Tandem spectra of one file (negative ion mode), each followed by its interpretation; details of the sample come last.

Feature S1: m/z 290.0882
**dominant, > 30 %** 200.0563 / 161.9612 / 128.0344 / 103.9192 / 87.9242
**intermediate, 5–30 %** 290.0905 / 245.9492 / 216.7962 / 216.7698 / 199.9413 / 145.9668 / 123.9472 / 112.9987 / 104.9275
Best ion formula, uncertain: C11H16NO8-. Much of the strong signal is not assigned to this ion. The spectrum may be mixed. Retention time: 123 s. Energy setting: 40.

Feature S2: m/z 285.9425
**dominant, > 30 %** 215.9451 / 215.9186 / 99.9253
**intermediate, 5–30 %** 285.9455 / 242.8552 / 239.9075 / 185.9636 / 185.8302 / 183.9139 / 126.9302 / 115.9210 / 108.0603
Reads as inorganic or metal-containing ion. Retention time: 122 s. Energy setting: 40.

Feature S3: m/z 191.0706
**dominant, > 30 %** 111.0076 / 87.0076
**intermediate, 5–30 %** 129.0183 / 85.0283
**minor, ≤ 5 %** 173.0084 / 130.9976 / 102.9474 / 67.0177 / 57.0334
No annotation. The spectrum may be mixed. Retention time: 123 s. Energy setting: 40.

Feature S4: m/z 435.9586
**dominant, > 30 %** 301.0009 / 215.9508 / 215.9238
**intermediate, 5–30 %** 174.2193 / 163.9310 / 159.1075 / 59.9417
Reads as inorganic or metal-containing ion. Retention time: 122 s. Energy setting: 40.

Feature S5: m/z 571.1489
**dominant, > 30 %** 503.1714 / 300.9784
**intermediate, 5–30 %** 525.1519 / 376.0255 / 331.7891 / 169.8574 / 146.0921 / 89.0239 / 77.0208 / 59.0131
Unknown. Retention time: 121 s. Energy setting: 40.

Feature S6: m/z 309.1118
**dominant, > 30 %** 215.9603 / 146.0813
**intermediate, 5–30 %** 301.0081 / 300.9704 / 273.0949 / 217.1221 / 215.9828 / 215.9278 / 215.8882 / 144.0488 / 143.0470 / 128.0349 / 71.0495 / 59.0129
Not annotated. The spectrum may be mixed. Retention time: 122 s. Energy setting: 40.

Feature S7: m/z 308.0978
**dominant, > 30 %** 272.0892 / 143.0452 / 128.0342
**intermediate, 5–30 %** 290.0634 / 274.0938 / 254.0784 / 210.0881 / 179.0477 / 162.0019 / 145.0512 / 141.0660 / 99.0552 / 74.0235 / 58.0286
Neutral losses: C6H12O6 to 128.0342. The spectrum may be mixed. Retention time: 121 s. Energy setting: 40.

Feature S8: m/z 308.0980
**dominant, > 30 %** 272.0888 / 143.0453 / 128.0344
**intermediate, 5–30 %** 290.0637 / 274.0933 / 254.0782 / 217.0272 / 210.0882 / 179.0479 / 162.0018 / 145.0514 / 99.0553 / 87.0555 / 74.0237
Best ion formula, uncertain: C11H18NO9-. Another ion of the same compound would help confirm this. The spectrum may be mixed. Retention time: 122 s. Energy setting: 40.

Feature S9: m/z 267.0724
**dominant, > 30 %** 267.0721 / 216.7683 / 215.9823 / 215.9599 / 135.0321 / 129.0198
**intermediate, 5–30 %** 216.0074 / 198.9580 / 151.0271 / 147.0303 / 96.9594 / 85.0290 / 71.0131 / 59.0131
No confident match or formula. Retention time: 123 s. Energy setting: 40.

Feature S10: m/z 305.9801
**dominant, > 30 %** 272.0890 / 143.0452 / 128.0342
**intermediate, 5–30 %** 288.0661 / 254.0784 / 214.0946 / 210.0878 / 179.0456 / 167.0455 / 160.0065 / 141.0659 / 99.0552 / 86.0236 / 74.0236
Unknown. The spectrum may be mixed. Retention time: 122 s. Energy setting: 40.

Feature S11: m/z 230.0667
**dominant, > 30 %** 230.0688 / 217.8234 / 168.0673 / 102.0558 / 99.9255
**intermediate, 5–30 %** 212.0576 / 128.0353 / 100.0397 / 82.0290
Best ion formula, uncertain: C9H12NO6-. Retention time: 123 s. Energy setting: 40.

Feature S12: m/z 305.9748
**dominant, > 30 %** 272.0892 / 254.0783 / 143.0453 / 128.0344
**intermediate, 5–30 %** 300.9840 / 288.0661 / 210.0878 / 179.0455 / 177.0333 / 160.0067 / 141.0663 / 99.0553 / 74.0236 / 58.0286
Unknown. The spectrum may be mixed. Retention time: 123 s. Energy setting: 40.

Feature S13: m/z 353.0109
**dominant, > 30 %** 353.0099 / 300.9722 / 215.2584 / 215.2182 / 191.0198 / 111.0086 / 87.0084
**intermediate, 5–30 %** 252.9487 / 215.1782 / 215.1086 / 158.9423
No annotation. Retention time: 122 s. Energy setting: 40.

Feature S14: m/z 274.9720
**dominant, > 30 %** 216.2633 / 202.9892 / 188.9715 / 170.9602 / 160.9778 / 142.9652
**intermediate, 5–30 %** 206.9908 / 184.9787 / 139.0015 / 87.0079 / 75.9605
Reads as inorganic or metal-containing ion. Retention time: 123 s. Energy setting: 40.

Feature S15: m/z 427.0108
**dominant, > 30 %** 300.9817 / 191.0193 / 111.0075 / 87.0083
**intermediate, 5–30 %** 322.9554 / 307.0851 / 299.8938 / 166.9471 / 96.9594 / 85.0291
No annotation. Retention time: 120 s. Energy setting: 40.

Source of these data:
Source: Triticum aestivum
MS platform: Thermo Q Exactive HF-X Orbitrap
Study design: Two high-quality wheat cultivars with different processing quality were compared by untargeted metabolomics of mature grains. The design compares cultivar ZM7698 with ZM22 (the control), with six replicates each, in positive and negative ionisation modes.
Method: negative polarity, C18
Material: grain
Strain: Zhoumai 22
Extract: 80% methanol
Sample: cultivar: ZM22
Project: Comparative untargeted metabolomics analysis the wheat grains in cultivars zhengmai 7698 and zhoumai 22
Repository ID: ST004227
